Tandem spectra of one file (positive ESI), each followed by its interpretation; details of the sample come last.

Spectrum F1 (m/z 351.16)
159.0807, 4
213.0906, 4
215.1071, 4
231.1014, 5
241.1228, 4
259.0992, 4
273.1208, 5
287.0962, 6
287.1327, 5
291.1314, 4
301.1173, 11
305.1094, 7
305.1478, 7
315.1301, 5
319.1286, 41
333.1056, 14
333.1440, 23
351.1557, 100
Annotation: Reads as calcium adduct ion (CaC16H27N2O4+). Estimated probability 0.59. Retention 3.1 min.

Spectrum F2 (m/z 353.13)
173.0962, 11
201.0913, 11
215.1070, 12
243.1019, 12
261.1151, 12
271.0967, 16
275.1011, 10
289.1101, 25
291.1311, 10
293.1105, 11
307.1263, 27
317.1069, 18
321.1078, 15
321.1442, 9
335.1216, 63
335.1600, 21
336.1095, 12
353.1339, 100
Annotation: Reads as metal adduct ion. Estimated probability 0.63. Retention 3.0 min.

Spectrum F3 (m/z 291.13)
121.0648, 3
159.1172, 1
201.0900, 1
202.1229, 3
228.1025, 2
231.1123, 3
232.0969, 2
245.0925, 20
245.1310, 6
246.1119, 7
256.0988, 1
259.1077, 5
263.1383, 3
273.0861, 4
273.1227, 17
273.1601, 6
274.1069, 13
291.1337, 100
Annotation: Small ions: 121.0648 C8H9O+. Formula: undetermined. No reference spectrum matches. Retention 3.3 min.

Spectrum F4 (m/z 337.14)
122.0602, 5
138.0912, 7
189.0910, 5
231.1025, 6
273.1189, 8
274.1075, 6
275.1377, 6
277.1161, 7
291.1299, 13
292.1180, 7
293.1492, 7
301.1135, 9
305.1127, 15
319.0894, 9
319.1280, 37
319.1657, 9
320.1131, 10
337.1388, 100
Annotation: Small ions: 138.0912 C8H12NO+, 122.0602 C7H8NO+. Formula: undetermined. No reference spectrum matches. Retention 3.1 min.

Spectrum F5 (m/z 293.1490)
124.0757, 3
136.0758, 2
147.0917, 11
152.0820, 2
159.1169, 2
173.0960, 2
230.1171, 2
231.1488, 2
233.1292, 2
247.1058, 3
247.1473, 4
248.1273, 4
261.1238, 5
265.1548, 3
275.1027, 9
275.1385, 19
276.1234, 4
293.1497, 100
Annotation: Small ions: 159.1169 C12H15+, 147.0917 C9H11N2+, 136.0758 C8H10NO+, 124.0757 C7H10NO+. Formula: undetermined. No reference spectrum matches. Retention 3.3 min.

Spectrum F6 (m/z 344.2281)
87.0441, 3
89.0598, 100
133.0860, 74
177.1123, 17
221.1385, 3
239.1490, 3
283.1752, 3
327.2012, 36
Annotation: Small ions: 133.0860 C6H13O3+, 89.0598 C4H9O2+. Formula: undetermined. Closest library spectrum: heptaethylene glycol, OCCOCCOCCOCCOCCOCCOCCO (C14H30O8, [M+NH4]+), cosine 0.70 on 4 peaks; too weak to name it. Retention 3.3 min.

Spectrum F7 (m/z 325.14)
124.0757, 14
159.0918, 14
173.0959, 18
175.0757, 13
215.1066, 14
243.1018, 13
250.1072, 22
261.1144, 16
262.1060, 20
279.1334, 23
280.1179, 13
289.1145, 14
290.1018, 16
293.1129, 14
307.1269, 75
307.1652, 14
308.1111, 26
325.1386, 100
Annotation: Small ions: 159.0918 C10H11N2+, 124.0757 C7H10NO+. Formula: undetermined. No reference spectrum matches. Retention 3.3 min.

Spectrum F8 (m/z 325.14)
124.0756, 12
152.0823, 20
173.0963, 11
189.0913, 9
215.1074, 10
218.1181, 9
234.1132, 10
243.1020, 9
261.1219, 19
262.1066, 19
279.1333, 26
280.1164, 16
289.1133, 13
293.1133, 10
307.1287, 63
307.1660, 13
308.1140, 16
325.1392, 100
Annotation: Small ions: 124.0756 C7H10NO+. Formula: undetermined. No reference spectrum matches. Retention 3.1 min.

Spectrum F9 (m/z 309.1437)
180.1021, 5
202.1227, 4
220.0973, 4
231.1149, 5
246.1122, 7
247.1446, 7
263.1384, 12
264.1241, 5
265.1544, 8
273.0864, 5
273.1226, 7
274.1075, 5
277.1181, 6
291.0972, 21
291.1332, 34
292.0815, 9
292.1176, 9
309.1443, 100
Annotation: Formula: undetermined. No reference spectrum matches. Retention 3.2 min.

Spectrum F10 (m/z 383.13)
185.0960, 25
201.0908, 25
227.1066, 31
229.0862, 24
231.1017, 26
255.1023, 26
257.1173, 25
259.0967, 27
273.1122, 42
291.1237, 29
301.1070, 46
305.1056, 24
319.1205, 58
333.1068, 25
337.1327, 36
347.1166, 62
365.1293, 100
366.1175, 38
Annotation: Reads as calcium adduct ion (CaC18H28O4Cl+). Estimated probability 0.62. Retention 3.3 min.

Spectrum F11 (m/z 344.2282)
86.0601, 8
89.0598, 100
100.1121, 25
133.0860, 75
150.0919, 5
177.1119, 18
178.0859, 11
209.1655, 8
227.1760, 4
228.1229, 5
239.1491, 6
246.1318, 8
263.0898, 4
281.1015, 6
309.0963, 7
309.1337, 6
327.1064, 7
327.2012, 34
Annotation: Small ions: 133.0860 C6H13O3+, 100.1121 C6H14N+, 89.0598 C4H9O2+, 86.0601 C4H8NO+. Formula: undetermined. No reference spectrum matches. Retention 3.2 min.

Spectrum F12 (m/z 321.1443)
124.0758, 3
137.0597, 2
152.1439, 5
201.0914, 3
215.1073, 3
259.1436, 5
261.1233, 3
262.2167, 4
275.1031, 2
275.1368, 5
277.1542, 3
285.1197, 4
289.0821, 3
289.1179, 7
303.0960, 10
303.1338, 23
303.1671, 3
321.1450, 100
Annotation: Small ions: 152.1439 C10H18N+, 124.0758 C7H10NO+. Formula: undetermined. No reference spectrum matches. Retention 3.2 min.

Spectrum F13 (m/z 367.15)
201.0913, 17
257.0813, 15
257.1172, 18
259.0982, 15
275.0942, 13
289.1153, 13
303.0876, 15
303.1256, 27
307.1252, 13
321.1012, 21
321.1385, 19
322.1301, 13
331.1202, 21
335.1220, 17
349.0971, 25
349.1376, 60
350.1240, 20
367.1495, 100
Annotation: Formula: undetermined. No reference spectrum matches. Retention 3.1 min.

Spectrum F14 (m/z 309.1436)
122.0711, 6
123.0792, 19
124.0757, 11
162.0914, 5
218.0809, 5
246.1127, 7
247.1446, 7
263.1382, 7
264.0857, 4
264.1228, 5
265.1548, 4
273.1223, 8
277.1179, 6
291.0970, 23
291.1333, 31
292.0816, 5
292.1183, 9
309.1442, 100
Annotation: Small ions: 124.0757 C7H10NO+, 122.0711 C6H8N3+. Formula: undetermined. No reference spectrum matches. Retention 3.1 min.

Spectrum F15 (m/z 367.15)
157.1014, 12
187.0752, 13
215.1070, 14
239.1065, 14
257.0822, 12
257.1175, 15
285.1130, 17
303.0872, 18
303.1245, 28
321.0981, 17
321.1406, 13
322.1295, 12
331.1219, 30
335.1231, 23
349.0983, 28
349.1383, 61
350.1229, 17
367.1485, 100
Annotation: Small ions: 157.1014 C12H13+. Formula: undetermined. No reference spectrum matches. Retention 3.3 min.

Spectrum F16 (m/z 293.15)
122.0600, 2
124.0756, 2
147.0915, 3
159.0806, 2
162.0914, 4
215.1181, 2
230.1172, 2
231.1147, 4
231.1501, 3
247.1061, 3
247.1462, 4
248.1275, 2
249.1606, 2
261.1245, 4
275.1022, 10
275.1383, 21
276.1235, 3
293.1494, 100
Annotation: Small ions: 147.0915 C9H11N2+, 124.0756 C7H10NO+, 122.0600 C7H8NO+. Formula: undetermined. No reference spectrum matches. Retention 3.2 min.

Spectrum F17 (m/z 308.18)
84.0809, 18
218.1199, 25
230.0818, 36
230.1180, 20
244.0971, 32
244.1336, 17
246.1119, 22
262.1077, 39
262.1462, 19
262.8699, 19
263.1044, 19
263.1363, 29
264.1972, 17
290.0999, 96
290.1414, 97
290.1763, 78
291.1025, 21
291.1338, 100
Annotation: Small ions: 84.0809 C5H10N+. Formula: undetermined. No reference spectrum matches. Retention 3.1 min.

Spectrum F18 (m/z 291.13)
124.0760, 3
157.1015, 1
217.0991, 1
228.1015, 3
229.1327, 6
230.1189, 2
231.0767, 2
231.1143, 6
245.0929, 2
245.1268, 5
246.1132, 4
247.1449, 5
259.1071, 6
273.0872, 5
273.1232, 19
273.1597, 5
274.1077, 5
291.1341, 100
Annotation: Small ions: 124.0760 C7H10NO+. Formula: undetermined. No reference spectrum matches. Retention 3.1 min.

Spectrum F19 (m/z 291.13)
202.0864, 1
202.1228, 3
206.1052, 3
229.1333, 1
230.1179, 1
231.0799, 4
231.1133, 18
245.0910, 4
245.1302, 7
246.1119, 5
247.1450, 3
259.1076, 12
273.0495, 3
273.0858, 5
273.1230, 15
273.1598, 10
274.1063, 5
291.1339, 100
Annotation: Formula: undetermined. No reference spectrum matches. Retention 3.2 min.

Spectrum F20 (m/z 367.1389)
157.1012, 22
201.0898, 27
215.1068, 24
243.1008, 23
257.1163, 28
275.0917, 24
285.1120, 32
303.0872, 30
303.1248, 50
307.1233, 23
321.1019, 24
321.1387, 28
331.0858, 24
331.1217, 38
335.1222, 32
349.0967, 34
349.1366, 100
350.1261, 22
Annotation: Small ions: 157.1012 C12H13+. Formula: undetermined. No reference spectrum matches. Retention 3.3 min.

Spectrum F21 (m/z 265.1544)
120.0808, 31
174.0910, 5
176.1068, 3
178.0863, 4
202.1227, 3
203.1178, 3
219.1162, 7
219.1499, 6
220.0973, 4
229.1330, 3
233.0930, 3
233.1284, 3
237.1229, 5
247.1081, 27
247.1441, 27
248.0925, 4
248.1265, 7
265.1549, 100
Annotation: Small ions: 120.0808 C8H10N+. Formula: undetermined. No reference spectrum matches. Retention 3.1 min.

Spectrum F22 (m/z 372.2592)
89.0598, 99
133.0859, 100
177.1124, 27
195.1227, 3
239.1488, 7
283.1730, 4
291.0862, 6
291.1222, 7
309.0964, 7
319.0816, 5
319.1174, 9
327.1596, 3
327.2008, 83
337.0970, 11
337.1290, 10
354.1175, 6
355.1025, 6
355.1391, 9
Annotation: Small ions: 133.0859 C6H13O3+, 89.0598 C4H9O2+. Formula: undetermined. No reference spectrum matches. Retention 3.3 min.

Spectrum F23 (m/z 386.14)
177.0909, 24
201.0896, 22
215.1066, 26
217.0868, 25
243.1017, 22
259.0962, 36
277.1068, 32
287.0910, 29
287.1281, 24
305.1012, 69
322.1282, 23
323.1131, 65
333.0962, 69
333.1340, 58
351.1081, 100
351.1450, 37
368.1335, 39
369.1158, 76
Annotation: Formula: undetermined. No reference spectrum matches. Retention 3.3 min.

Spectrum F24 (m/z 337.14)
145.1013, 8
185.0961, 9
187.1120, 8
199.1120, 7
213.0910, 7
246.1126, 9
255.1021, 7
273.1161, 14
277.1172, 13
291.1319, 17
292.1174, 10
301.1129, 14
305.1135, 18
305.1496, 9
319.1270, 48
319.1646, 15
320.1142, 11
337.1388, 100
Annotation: Small ions: 145.1013 C11H13+. Formula: undetermined. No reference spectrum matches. Retention 3.3 min.

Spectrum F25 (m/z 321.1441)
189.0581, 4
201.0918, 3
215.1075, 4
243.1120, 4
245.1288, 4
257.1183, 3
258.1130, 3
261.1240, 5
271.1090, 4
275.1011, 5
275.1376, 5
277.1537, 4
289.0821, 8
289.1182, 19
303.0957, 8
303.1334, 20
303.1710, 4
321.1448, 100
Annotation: Formula: undetermined. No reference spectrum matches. Retention 3.3 min.

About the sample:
Source given for the study: environmental samples
Instrument: Q Exactive
Preparation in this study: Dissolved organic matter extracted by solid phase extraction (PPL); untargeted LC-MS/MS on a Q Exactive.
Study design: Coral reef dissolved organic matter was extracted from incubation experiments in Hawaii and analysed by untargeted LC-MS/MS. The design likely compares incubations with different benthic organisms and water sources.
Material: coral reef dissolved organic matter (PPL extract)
Setting: coral reef incubation experiment
Extract: solid phase extraction PPL
Title: Coral reef DOM - REACTOME Hawaii 2017
Keywords: Coral, Incubation, Marine DOM
